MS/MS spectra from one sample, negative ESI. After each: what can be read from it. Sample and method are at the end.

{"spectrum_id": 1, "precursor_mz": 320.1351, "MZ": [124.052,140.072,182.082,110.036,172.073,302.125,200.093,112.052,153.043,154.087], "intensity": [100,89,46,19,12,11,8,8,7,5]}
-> Tentative composition C13H22NO8-. Collision energy 27.5.
Assigned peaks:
  302.125 C13H20NO7-
  200.093 C9H14NO4-
  182.082 C9H12NO3-
  154.087 C8H12NO2-
  140.072 C7H10NO2-
Ranked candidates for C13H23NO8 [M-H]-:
  Salbostatin, OCC1=CC(NC2COC(CO)C(O)C2O)C(O)C(O)C1O: 0.35
  none of these: 0.65

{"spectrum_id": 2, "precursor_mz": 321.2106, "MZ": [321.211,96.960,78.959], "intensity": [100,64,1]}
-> Tentative composition C16H33O4S-. Collision energy 27.5.
Assigned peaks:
  321.211 C16H33O4S- precursor
  96.960 HO4S-
Ranked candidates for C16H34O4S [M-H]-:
  Hexadecyl sulfate, CCCCCCCCCCCCCCCCOS(=O)(=O)O: 0.08
  2-hexyldecyl hydrogen sulfate, CCCCCCCCC(CCCCCC)COS(=O)(=O)O: 0.03
  none of these: 0.89

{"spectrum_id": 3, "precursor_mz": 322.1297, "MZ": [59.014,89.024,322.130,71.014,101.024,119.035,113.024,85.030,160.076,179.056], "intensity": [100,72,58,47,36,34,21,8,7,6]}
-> [M-H]- of C16H21NO6; a weak lead is OCC1OC(OCCc2c[nH]c3ccccc23)C(O)C(O)C1O or something close to it. Collision energy 27.5.
Assigned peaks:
  322.130 C16H20NO6- precursor
  179.056 C6H11O6-
  119.035 C4H7O4-
  113.024 C5H5O3-
  101.024 C4H5O3-
  89.024 C3H5O3-
  85.030 C4H5O2-
  71.014 C3H3O2-
  59.014 C2H3O2-
Ranked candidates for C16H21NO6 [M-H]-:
  OCC1OC(OCCc2c[nH]c3ccccc23)C(O)C(O)C1O: 0.60
  none of these: 0.40

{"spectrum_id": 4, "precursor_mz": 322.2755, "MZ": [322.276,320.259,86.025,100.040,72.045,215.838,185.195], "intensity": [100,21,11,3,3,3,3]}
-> Ion formula C20H36NO2-; adduct and structure open. Collision energy 27.5.

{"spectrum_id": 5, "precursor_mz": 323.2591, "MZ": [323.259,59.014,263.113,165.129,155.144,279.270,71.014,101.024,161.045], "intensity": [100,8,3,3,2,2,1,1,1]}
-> Ion C20H35O3-, likely [M-H]- of C20H36O3; structure open. Collision energy 27.5.
Assigned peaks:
  323.259 C20H35O3- precursor
  279.270 C19H35O-
  165.129 C11H17O-
  155.144 C10H19O-
  101.024 C4H5O3-
  71.014 C3H3O2-
  59.014 C2H3O2-

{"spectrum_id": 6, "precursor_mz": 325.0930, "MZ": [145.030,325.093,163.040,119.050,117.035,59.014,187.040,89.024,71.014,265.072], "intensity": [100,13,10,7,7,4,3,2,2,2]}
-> [M-H]- of C15H18O8; a weak lead is O=C(C=Cc1ccc(O)cc1)OC1C(O)OC(CO)C(O)C1O or something close to it. Collision energy 27.5.
Assigned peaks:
  325.093 C15H17O8- precursor
  163.040 C9H7O3-
  145.030 C9H5O2-
  119.050 C8H7O-
  117.035 C8H5O-
  59.014 C2H3O2-
Ranked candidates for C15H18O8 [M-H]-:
  O=C(C=Cc1ccc(O)cc1)OC1C(O)OC(CO)C(O)C1O: 0.22
  O=C(C=Cc1ccc(O)cc1)OC1C(CO)OC(O)C(O)C1O: 0.03
  none of these: 0.75

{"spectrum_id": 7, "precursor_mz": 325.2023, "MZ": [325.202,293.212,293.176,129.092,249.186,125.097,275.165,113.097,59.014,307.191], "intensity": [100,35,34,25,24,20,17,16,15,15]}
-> Ion C18H29O5-, likely [M-H]- of C18H30O5; structure open. Collision energy 27.5.
Assigned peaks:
  325.202 C18H29O5- precursor
  307.191 C18H27O4-
  293.176 C17H25O4-
  275.165 C17H23O3-
  249.186 C16H25O2-
  129.092 C7H13O2-
  125.097 C8H13O-
  113.097 C7H13O-
  59.014 C2H3O2-

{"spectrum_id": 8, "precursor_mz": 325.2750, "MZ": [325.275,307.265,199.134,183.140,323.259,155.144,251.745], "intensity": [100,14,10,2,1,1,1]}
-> Probably FA 20:1;O, C20H38O3, as [M-H]-. Collision energy 27.5.
Assigned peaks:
  325.275 C20H37O3- precursor
  307.265 C20H35O2-
  199.134 C11H19O3-
  183.140 C11H19O2-
  155.144 C10H19O-

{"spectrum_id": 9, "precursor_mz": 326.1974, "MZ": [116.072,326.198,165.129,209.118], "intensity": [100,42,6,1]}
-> Ion C17H28NO5-, likely [M-H]- of C17H29NO5; structure open. Collision energy 27.5.
Assigned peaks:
  326.198 C17H28NO5- precursor
  165.129 C11H17O-
  116.072 C5H10NO2-
Ranked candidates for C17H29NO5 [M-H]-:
  CCC(CC)OC1C=C(C(=O)O)CC(NC(=O)OC(C)(C)C)C1: 0.07
  CC(C)(C)OC(=O)NC(C(C)(C)C)C1(C(=O)O)CCC(=O)CC1: 0.04
  none of these: 0.89

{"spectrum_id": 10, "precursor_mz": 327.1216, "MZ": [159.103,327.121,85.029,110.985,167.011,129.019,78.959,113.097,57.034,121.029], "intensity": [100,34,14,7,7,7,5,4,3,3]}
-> Tentative formulas, best first: C12H24O8P- 0.83. Under C12H24O8P-: fragment formulas: 167.011 C4H8O5P-, 159.103 C8H15O3-, 129.019 C5H5O4-, 113.097 C7H13O-, 110.985 CH4O4P-, 85.029 C4H5O2-, 78.959 O3P-. Collision energy 27.5.

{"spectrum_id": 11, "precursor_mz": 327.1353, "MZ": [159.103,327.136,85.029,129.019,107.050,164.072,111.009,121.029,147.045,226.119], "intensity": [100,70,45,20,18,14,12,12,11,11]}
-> Tentative formulas, best first: C18H19N2O4- 0.66. The first would be C18H20N2O4 as [M-H]-. Under C18H19N2O4-: main product ions: 164.072 C9H10NO2-, 147.045 C9H7O2-, 129.019 C5H5O4-, 121.029 C7H5O2-, 111.009 C5H3O3-, 107.050 C7H7O-, 85.029 C4H5O2-. Collision energy 27.5.

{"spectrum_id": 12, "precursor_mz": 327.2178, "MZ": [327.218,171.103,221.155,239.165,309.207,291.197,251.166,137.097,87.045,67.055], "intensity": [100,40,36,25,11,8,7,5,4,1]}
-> Tentatively the lipid FA 18:2;O3 (C18H32O5, [M-H]-). Collision energy 27.5.
Assigned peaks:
  327.218 C18H31O5- precursor
  309.207 C18H29O4-
  291.197 C18H27O3-
  251.166 C15H23O3-
  239.165 C14H23O3-
  221.155 C14H21O2-
  171.103 C9H15O3-
  137.097 C9H13O-
  87.045 C4H7O2-

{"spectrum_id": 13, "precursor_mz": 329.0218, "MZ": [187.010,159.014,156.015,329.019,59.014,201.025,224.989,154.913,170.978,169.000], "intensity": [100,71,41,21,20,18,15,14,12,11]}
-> Fragments with one fitting formula: 59.014 C2H3O2-. Collision energy 27.5.

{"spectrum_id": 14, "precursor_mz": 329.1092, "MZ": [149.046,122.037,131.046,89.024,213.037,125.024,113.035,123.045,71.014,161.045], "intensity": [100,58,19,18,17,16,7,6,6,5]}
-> Losses from the precursor: C6H12O6 to 149.046. Fragments with one fitting formula: 125.024 C6H5O3-, 123.045 C7H7O2-, 113.035 C4H5N2O2-, 89.024 C3H5O3-, 71.014 C3H3O2-. Possible markers: 89.024 (lactate). Collision energy 27.5.

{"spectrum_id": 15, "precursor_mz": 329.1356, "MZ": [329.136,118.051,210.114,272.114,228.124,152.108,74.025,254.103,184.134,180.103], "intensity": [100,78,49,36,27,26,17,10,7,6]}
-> Tentative composition C14H21N2O7-. Collision energy 27.5.
Assigned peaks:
  329.136 C14H21N2O7- precursor
  272.114 C12H18NO6-
  228.124 C11H18NO4-
  210.114 C11H16NO3-
  184.134 C10H18NO2-
  180.103 C10H14NO2-
  152.108 C9H14NO-
  118.051 C4H8NO3-
  74.025 C2H4NO2-
Ranked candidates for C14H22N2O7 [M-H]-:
  NC(=O)COCCOCCOCCOCCN1C(=O)C=CC1=O: 0.17
  none of these: 0.83

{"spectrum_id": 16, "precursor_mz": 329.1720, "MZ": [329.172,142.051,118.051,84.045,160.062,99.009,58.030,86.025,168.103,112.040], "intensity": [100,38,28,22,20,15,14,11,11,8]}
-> Tentative formulas, best first: C15H25N2O6- 0.89. The first would be C15H26N2O6 as [M-H]-. Under C15H25N2O6-: fragment formulas: 168.103 C9H14NO2-, 160.062 C6H10NO4-, 142.051 C6H8NO3-, 118.051 C4H8NO3-, 112.040 C5H6NO2-, 99.009 C4H3O3-, 86.025 C3H4NO2-, 84.045 C4H6NO-, 58.030 C2H4NO-. Collision energy 27.5.

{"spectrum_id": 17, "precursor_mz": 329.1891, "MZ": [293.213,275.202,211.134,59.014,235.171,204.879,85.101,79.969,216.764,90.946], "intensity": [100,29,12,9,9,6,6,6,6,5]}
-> Ion C18H30ClO3-, likely [M+Cl]- of C18H30O3; structure open. Collision energy 27.5.
Assigned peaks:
  293.213 C18H29O3-
  275.202 C18H27O2-
  235.171 C15H23O2-
  211.134 C12H19O3-
  59.014 C2H3O2-

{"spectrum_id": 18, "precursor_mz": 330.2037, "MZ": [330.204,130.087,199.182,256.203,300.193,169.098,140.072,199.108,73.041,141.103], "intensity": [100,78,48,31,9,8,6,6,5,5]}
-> [M-H]- of C15H29N3O5; a weak lead is Ser-Leu-Ile, CCC(C)C(NC(=O)C(CC(C)C)NC(=O)C(N)CO)C(=O)O or something close to it. Likely class: Carboxylic acids and derivatives. Collision energy 27.5.
Assigned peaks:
  330.204 C15H28N3O5- precursor
  300.193 C14H26N3O4-
  256.203 C13H26N3O2-
  199.182 C11H23N2O-
  169.098 C8H13N2O2-
  141.103 C7H13N2O-
  140.072 C7H10NO2-
  130.087 C6H12NO2-
  73.041 C2H5N2O-
Ranked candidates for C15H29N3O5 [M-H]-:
  Ser-Leu-Leu, CC(C)CC(NC(=O)C(CC(C)C)NC(=O)C(N)CO)C(=O)O: 0.06
  Ser-Ile-Leu, CCC(C)C(NC(=O)C(N)CO)C(=O)NC(CC(C)C)C(=O)O: 0.05
  Ser-Ile-Ile, CCC(C)C(NC(=O)C(NC(=O)C(N)CO)C(C)CC)C(=O)O: 0.04
  Ser-Leu-Ile, CCC(C)C(NC(=O)C(CC(C)C)NC(=O)C(N)CO)C(=O)O: 0.04
  none of these: 0.81

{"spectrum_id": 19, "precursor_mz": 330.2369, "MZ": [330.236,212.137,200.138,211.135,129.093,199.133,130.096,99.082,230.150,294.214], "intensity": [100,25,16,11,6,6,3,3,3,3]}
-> Fragments with one fitting formula: 129.093 C7H13O2-, 99.082 C6H11O-. Collision energy 27.5.

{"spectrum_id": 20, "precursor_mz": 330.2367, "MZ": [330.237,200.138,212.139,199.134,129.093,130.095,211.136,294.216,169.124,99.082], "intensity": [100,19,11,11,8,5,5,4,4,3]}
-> Losses from the precursor: 2 H2O to 294.216. Fragments with one fitting formula: 129.093 C7H13O2-, 99.082 C6H11O-. Collision energy 27.5.

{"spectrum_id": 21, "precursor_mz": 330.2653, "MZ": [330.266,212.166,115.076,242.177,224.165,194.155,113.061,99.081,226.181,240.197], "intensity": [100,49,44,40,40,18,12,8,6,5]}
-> Tentative composition C18H36NO4-. Collision energy 27.5.
Assigned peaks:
  330.266 C18H36NO4- precursor
  242.177 C13H24NO3-
  240.197 C14H26NO2-
  226.181 C13H24NO2-
  212.166 C12H22NO2-
  115.076 C6H11O2-
  113.061 C6H9O2-
  99.081 C6H11O-

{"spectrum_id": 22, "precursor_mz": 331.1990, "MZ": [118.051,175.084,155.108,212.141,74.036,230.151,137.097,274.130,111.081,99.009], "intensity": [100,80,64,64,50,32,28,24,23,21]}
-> Fragments with one fitting formula: 155.108 C9H15O2-, 137.097 C9H13O-, 118.051 C4H8NO3-, 111.081 C7H11O-, 99.009 C4H3O3-. Tentative formulas, best first: C14H27N4O5- 0.36. Collision energy 27.5.

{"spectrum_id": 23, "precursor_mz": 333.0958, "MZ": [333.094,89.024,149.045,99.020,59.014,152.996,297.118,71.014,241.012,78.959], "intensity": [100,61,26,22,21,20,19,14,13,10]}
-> Fragments with one fitting formula: 99.020 C3H3N2O2-, 89.024 C3H5O3-, 71.014 C3H3O2-, 59.014 C2H3O2-. Possible markers: 89.024 (lactate). Collision energy 27.5.

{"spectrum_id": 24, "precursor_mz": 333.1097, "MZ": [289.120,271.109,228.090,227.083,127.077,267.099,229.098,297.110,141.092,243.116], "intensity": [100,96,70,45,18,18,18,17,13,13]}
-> Losses from the precursor: CO2 to 289.120. Fragments with one fitting formula: 141.092 C8H13O2-, 127.077 C7H11O2-. Collision energy 27.5.

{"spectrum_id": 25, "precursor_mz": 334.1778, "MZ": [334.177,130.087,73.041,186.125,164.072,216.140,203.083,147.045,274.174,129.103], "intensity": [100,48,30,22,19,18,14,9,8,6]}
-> [M-H]- of C17H25N3O4; a weak lead is Gly-Phe-Leu, CC(C)CC(NC(=O)C(Cc1ccccc1)NC(=O)CN)C(=O)O or something close to it. Collision energy 27.5.
Assigned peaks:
  334.177 C17H24N3O4- precursor
  216.140 C14H18NO-
  203.083 C11H11N2O2-
  186.125 C8H16N3O2-
  164.072 C9H10NO2-
  147.045 C9H7O2-
  130.087 C6H12NO2-
  129.103 C6H13N2O-
  73.041 C2H5N2O-
Ranked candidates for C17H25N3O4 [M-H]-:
  Gly-Phe-Leu, CC(C)CC(NC(=O)C(Cc1ccccc1)NC(=O)CN)C(=O)O: 0.35
  none of these: 0.65

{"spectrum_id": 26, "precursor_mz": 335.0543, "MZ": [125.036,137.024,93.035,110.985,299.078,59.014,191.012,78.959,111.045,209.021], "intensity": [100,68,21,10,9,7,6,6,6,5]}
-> Fragments with one fitting formula: 125.036 C5H5N2O2-, 111.045 C6H7O2-, 93.035 C6H5O-, 59.014 C2H3O2-. Possible markers: 93.035 (phenolate). Collision energy 27.5.

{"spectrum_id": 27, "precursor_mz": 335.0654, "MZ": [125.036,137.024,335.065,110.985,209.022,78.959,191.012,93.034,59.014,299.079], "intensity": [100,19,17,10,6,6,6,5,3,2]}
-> [M-H]- of C11H17N2O8P; a weak lead is COP(=O)(O)OCC1OC(n2cc(C)c(=O)[nH]c2=O)CC1O or something close to it. Likely class: Pyrimidine nucleotides. Collision energy 27.5.
Assigned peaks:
  335.065 C11H16N2O8P- precursor
  209.022 C6H10O6P-
  191.012 C6H8O5P-
  137.024 C7H5O3-
  125.036 C5H5N2O2-
  110.985 CH4O4P-
  93.034 C6H5O-
  78.959 O3P-
Ranked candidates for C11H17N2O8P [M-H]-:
  COP(=O)(O)OCC1OC(n2cc(C)c(=O)[nH]c2=O)CC1O: 0.12
  COP(=O)(O)OC1CC(n2cc(C)c(=O)[nH]c2=O)OC1CO: 0.12
  none of these: 0.76

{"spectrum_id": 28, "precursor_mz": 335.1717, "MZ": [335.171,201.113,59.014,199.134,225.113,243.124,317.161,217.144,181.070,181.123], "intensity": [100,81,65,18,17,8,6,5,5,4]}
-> Ion C15H27O8-, likely [M-H]- of C15H28O8; structure open. Collision energy 27.5.
Assigned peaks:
  335.171 C15H27O8- precursor
  317.161 C15H25O7-
  243.124 C12H19O5-
  225.113 C12H17O4-
  217.144 C11H21O4-
  201.113 C10H17O4-
  199.134 C11H19O3-
  59.014 C2H3O2-

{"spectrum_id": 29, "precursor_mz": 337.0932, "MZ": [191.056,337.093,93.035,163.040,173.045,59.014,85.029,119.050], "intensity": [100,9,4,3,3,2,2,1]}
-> Likely O=C(C=Cc1ccc(O)cc1)OC1CC(O)(C(=O)O)CC(O)C1O or a close isomer (C16H18O8, [M-H]-). Likely class: Organooxygen compounds. Collision energy 27.5.
Assigned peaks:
  337.093 C16H17O8- precursor
  191.056 C7H11O6-
Ranked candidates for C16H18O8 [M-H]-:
  O=C(C=Cc1ccc(O)cc1)OC1CC(O)(C(=O)O)CC(O)C1O: 0.28
  O=C(C=Cc1ccc(O)cc1)OC1(C(=O)O)CC(O)C(O)C(O)C1: 0.13
  4-P-Coumaroylquinic acid, O=C(C=Cc1ccc(O)cc1)OC1C(O)CC(O)(C(=O)O)CC1O: 0.03
  O=C(C=Cc1ccc(O)cc1)OC(=O)C1(O)CC(O)C(O)C(O)C1: 0.03
  none of these: 0.53

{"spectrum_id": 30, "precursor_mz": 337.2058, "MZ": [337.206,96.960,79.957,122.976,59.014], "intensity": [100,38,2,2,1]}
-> Likely 2-tetradecoxyethyl hydrogen sulfate, CCCCCCCCCCCCCCOCCOS(=O)(=O)O or a close isomer (C16H34O5S, [M-H]-). Collision energy 27.5.
Assigned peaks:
  337.206 C16H33O5S- precursor
  122.976 C2H3O4S-
  96.960 HO4S-
Ranked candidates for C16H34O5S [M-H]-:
  2-tetradecoxyethyl hydrogen sulfate, CCCCCCCCCCCCCCOCCOS(=O)(=O)O: 0.79
  none of these: 0.21

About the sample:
Source given for the study: Astragalus membranaceus
Instrument: Q Exactive
Title: Reference metabolome of Astragalus membranaceus, several tissues, redundant spectra removed
